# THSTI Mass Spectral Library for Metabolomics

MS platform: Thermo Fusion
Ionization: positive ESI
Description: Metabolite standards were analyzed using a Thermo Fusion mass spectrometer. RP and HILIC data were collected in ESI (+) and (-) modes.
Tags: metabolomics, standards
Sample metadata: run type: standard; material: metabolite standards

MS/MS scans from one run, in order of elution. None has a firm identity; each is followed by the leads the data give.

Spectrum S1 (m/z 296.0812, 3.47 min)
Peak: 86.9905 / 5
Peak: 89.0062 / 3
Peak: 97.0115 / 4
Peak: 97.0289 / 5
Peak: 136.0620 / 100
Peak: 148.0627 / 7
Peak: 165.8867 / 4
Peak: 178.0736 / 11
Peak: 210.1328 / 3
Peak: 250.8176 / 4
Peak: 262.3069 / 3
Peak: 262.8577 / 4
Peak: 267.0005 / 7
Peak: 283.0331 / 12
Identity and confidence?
Low-mass fragments fit 136.0620 C5H6N5+, 97.0289 C5H5O2+. Candidate ion formulas, none certain: C11H14N5O3S+ 0.31. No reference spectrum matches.

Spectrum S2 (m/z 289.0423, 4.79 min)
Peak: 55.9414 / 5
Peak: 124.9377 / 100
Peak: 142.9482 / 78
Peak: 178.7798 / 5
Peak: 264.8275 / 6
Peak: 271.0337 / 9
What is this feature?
Likely inorganic or metal-containing ion.

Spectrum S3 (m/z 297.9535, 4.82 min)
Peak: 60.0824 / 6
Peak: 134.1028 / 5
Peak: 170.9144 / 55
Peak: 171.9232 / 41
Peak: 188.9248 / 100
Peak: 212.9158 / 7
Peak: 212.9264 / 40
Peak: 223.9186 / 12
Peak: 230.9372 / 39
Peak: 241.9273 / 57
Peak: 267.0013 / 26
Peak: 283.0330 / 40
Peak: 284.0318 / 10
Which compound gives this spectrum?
Likely inorganic or metal-containing ion.

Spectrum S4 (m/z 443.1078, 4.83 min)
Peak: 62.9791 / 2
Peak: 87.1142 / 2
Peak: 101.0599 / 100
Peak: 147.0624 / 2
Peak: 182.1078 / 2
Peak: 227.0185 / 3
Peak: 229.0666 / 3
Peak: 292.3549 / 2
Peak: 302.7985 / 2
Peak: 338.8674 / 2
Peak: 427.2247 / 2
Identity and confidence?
Low-mass fragments fit 101.0599 C5H9O2+. No formula scored well. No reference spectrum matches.

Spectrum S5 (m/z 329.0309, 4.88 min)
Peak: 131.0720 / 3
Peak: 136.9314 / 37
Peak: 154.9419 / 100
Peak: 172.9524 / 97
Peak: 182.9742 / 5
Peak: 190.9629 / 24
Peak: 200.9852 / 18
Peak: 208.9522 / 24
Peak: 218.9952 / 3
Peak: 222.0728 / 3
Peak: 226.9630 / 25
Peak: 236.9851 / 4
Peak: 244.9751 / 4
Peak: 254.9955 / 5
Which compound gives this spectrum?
Likely inorganic or metal-containing ion.

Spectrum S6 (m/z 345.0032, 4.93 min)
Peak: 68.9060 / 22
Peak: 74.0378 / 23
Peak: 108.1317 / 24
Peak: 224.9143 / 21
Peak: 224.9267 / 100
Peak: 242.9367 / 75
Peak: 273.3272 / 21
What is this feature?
Likely inorganic or metal-containing ion.

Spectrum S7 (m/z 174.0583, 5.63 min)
Peak: 62.8886 / 5
Peak: 84.9604 / 20
Peak: 90.9485 / 6
Peak: 104.0530 / 100 = C4H10NS+ (loss of C3H2O2)
Peak: 105.0034 / 6
Peak: 113.9639 / 52
Peak: 130.9825 / 9
Peak: 136.8977 / 6
Which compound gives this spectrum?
Ion C7H12NO2S+, likely [M+H]+ of C7H11NO2S; structure open.

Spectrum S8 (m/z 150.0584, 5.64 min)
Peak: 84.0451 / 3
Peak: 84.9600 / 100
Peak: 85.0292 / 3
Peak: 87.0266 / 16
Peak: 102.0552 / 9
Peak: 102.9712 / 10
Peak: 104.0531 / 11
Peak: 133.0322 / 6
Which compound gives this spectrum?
Ion formula C5H12NO2S+; adduct and structure open. May be an in-source fragment. Some main peaks are unassigned, so the spectrum may be mixed.

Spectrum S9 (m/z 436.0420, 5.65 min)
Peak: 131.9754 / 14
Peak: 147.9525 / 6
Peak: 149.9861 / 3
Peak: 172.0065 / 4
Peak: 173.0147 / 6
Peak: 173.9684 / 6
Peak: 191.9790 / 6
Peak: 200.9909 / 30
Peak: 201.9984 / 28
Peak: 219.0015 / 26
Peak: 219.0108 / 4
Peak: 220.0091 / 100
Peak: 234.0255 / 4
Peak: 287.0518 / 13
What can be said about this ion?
Candidate ion formulas, none certain: C21H14N3O4S2+ 0.54. Top candidate: [M+H]+ of C21H13N3O4S2. Under C21H14N3O4S2+: peaks explained: 287.0518 C19H11OS+, 191.9790 C5H6NO3S2+, 173.9684 C5H4NO2S2+, 147.9525 C3H2NO2S2+, 131.9754 C3H2NO3S+. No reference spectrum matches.

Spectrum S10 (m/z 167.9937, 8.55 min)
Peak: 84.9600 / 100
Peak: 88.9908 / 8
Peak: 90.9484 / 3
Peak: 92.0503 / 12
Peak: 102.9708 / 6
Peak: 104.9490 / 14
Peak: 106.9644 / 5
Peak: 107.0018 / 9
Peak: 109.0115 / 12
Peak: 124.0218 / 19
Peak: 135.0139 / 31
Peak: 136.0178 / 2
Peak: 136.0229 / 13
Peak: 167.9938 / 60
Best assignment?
Ion formula C7H6NS2+; adduct and structure open.

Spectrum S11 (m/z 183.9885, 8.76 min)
Peak: 84.9604 / 3
Peak: 86.9566 / 3
Peak: 105.0340 / 3
Peak: 108.0038 / 12 = C6H4S+•
Peak: 122.0069 / 9 = C6H4NS+ (loss of CH2OS)
Peak: 138.9679 / 2
Peak: 149.0431 / 2
Peak: 165.9781 / 100 = C7H4NS2+ (loss of H2O)
Peak: 183.9900 / 3 = precursor
Best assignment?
[M+H]+ of C7H5NOS2; best candidate, uncertain: 2-hydroxysulfanyl-1,3-benzothiazole, OSc1nc2ccccc2s1.
Chance of each structure for C7H5NOS2 [M+H]+: 2-hydroxysulfanyl-1,3-benzothiazole, OSc1nc2ccccc2s1, p=0.57 | other, p=0.43

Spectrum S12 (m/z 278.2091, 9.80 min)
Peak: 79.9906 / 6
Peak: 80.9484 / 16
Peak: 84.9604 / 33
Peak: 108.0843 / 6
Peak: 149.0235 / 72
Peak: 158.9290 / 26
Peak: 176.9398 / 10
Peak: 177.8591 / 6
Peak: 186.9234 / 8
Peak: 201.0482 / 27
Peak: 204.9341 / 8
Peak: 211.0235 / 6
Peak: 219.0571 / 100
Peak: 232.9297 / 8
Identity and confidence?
Ion formula C15H29NNaO2+; adduct and structure open. Another ion of the same compound would help confirm this. Some main peaks are unassigned, so the spectrum may be mixed.

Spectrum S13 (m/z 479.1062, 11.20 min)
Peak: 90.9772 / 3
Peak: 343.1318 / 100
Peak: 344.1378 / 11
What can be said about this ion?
Candidate ion formulas, none certain: C22H20N2NaO9+ 0.29. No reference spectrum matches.

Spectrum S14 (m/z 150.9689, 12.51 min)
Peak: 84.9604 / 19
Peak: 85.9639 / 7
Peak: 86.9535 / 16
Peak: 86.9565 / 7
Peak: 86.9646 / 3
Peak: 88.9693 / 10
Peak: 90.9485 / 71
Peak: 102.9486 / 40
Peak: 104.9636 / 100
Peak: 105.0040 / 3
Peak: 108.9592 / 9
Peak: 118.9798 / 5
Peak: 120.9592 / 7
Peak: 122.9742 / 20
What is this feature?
Likely inorganic or metal-containing ion.
